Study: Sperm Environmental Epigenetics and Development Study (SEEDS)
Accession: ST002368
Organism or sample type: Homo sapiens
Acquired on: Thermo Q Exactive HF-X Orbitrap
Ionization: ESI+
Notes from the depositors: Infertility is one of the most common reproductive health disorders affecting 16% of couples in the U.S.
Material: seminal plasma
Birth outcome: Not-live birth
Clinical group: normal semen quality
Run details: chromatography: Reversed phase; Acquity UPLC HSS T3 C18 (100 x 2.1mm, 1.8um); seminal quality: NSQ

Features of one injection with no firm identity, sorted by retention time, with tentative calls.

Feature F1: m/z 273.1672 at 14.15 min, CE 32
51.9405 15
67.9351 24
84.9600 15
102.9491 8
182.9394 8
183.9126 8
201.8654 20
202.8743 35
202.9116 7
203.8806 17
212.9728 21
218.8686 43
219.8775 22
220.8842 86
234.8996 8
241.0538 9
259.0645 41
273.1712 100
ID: Reads as inorganic or metal-containing ion. The spectrum may be mixed.

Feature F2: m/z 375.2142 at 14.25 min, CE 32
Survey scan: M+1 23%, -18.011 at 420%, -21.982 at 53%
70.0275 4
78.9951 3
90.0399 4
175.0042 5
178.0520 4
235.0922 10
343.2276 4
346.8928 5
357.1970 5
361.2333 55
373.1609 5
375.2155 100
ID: Best ion formula, uncertain: C20H32NaO5+. This scan alone may not settle the call.

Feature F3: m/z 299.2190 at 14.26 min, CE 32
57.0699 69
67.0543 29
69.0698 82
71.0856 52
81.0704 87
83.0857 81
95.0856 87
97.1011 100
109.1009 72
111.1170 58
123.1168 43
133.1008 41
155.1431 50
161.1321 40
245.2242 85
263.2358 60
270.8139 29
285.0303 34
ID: By mass alone: 97.1011 C7H13+, 95.0856 C7H11+, 83.0857 C6H11+, 81.0704 C6H9+, 71.0856 C5H11+, 69.0698 C5H9+, 67.0543 C5H7+, 57.0699 C4H9+. The spectrum may be mixed.

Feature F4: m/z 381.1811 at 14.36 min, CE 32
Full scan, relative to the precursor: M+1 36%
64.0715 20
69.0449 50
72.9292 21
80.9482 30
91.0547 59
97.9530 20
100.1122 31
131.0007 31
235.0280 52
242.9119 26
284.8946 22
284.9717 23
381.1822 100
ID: Best ion formula, uncertain: C22H25N2O4+.

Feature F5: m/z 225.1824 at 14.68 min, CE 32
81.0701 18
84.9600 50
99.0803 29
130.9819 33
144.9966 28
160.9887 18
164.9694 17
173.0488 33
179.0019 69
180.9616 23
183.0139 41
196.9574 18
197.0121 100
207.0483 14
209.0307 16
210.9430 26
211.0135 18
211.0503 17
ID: Not annotated. The spectrum may be mixed.

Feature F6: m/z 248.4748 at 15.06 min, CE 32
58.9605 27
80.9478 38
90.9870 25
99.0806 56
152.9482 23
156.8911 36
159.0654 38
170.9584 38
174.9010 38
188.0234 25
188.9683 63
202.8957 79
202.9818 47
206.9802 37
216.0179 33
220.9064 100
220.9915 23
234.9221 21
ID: No annotation. The spectrum may be mixed.

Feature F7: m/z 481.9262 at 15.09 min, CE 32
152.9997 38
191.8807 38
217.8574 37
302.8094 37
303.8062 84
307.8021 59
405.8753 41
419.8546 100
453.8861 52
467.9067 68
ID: Reads as inorganic or metal-containing ion.

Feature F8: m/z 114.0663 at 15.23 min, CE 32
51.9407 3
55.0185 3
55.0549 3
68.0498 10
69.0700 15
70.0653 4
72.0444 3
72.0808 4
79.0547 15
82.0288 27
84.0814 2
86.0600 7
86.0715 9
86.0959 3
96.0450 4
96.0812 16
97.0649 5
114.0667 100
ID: Composition C4H8N3O+; not identified further. The spectrum may be mixed.

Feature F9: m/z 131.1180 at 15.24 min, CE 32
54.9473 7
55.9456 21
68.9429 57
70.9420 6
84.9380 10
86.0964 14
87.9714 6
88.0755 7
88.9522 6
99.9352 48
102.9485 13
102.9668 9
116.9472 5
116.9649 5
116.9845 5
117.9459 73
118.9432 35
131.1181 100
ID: Reads as inorganic or metal-containing ion. The spectrum may be mixed.

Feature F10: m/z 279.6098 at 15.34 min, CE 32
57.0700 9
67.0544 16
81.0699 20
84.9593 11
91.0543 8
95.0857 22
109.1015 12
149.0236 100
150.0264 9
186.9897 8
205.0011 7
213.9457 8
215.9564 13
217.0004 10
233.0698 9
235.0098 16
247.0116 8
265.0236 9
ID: By mass alone: 67.0544 C5H7+, 57.0700 C4H9+. The spectrum may be mixed.

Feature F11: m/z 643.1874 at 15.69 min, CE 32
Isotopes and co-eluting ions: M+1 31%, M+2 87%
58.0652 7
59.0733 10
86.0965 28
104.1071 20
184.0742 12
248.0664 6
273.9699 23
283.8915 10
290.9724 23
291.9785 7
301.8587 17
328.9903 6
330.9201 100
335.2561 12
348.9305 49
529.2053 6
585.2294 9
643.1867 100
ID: By mass alone: 104.1071 C5H14NO+, 86.0965 C5H12N+, 58.0652 C3H8N+. Commonly read as 104.1071 (choline), though other structures fit.

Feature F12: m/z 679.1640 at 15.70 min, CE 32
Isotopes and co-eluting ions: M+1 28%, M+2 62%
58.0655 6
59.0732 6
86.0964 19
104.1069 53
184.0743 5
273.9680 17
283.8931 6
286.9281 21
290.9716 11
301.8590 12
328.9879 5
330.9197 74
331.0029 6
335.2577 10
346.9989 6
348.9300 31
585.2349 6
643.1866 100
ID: Neutral losses: HCl to 643.1866. By mass alone: 104.1069 C5H14NO+, 86.0964 C5H12N+, 58.0655 C3H8N+. Commonly read as 104.1069 (choline), though other structures fit.

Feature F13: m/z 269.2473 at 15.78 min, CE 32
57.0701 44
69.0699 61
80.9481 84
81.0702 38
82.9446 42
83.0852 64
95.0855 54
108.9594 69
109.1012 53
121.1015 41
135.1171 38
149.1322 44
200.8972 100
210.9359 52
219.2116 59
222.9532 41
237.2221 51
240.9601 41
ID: Composition C17H33O2+; not identified further. The spectrum may be mixed.
Assigned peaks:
237.2221: C16H29O+ (loss of CH4O)
219.2116: C16H27+ (loss of CH6O2)
135.1171: C10H15+ (loss of C7H18O2)
121.1015: C9H13+ (loss of C8H20O2)
109.1012: C8H13+ (loss of C9H20O2)
95.0855: C7H11+ (loss of C10H22O2)
83.0852: C6H11+ (loss of C11H22O2)
81.0702: C6H9+ (loss of C11H24O2)
69.0699: C5H9+
57.0701: C4H9+

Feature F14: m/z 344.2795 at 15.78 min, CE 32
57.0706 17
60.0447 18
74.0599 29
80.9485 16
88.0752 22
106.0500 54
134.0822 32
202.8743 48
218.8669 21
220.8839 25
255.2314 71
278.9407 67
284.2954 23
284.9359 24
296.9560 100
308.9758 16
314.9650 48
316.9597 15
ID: Composition C19H38NO4+; not identified further. This scan alone may not settle the call. The spectrum may be mixed.

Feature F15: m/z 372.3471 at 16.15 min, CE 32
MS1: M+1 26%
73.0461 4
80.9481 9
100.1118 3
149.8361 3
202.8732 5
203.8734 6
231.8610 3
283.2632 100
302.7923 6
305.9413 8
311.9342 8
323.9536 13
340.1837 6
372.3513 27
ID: Candidate ion formulas, none certain: C22H46NO3+ (score 0.30, explains 30%).

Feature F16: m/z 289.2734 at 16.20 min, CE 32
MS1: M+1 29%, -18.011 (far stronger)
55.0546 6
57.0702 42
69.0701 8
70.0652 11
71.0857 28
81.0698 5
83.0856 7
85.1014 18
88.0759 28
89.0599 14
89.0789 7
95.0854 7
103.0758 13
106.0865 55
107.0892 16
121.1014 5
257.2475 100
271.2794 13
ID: Neutral losses: CH4O to 257.2475. By mass alone: 103.0758 C5H11O2+, 89.0599 C4H9O2+, 88.0759 C4H10NO+, 85.1014 C6H13+, 83.0856 C6H11+, 81.0698 C6H9+, 71.0857 C5H11+, 70.0652 C4H8N+, 69.0701 C5H9+, 57.0702 C4H9+, 55.0546 C4H7+.

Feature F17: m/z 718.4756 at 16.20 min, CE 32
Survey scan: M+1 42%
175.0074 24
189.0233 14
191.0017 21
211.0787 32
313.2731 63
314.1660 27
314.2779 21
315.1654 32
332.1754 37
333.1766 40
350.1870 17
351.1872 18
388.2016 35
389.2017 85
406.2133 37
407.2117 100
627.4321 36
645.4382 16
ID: Not annotated.

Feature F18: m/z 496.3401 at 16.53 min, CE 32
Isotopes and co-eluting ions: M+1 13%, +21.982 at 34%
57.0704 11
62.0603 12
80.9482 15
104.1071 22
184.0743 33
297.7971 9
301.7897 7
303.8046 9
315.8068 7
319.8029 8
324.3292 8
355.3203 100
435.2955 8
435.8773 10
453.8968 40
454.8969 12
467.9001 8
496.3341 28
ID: Composition C24H51NO7P+; not identified further. This scan alone may not settle the call.
Assigned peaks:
355.3203: C22H43O3+ (loss of C2H8NO4P)
184.0743: C5H15NO4P+
104.1071: C5H14NO+
62.0603: C2H8NO+
57.0704: C4H9+

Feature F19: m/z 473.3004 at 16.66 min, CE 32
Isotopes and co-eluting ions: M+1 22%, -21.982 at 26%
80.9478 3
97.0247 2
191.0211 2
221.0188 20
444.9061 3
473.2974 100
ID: Unknown.

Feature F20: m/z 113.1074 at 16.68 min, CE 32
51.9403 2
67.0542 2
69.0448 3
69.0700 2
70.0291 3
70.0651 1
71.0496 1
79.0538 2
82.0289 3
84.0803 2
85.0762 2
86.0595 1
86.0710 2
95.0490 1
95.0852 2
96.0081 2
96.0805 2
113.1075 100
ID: Composition C6H13N2+; not identified further. The spectrum may be mixed.

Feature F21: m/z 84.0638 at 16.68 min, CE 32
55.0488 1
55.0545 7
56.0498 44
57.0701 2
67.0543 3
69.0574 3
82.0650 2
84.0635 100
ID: Not annotated. The spectrum may be mixed.

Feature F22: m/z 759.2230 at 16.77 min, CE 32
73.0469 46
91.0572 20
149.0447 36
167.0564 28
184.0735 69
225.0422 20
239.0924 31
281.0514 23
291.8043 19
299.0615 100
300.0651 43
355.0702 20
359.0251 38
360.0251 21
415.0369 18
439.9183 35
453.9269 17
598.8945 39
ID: By mass alone: 167.0564 C6H7N4O2+, 149.0447 C5H9O5+. The spectrum may be mixed.

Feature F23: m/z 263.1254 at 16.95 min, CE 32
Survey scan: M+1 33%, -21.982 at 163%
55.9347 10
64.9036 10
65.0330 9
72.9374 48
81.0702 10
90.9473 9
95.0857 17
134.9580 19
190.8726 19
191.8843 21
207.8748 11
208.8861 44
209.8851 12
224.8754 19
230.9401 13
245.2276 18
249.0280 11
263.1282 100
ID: By mass alone: 95.0857 C7H11+, 81.0702 C6H9+.

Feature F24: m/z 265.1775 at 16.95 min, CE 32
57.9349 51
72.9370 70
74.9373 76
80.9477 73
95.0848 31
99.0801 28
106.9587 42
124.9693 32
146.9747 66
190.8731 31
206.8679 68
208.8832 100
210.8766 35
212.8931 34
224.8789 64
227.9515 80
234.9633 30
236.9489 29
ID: Unknown. The spectrum may be mixed.

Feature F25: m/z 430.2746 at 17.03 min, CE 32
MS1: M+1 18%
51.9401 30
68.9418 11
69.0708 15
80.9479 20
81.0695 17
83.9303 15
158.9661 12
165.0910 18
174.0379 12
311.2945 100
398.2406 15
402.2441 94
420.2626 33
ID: Neutral losses: C2H4 to 402.2441. By mass alone: 81.0695 C6H9+.
